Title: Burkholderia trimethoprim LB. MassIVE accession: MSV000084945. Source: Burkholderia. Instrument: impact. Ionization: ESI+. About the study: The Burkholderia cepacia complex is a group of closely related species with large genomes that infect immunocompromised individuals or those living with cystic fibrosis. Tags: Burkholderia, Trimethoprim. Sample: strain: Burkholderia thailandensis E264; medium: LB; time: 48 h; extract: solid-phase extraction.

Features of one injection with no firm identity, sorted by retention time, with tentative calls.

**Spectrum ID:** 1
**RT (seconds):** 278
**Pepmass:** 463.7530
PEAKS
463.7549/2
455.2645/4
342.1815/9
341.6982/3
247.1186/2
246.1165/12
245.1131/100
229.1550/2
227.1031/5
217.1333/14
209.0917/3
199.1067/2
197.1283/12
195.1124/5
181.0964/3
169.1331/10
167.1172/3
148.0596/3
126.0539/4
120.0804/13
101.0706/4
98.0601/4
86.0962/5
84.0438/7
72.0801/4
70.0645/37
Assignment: By mass alone: 169.1331 C9H17N2O+, 86.0962 C5H12N+, 84.0438 C4H6NO+, 70.0645 C4H8N+. No formula scored well. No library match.

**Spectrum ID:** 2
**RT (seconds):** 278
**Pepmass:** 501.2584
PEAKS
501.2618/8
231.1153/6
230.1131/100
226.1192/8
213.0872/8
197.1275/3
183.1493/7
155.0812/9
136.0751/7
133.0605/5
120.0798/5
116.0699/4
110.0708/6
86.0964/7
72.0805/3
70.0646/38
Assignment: By mass alone: 155.0812 C7H11N2O2+, 136.0751 C8H10NO+, 110.0708 C5H8N3+, 86.0964 C5H12N+, 70.0646 C4H8N+. No formula scored well. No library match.

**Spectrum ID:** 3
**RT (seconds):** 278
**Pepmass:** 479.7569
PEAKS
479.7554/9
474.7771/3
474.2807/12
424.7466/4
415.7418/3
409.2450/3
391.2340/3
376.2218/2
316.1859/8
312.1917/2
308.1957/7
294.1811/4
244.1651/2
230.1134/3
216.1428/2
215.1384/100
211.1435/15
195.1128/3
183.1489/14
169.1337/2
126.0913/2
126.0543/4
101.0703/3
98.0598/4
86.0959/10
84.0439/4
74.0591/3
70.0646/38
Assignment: By mass alone: 86.0959 C5H12N+, 70.0646 C4H8N+. No formula scored well. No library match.
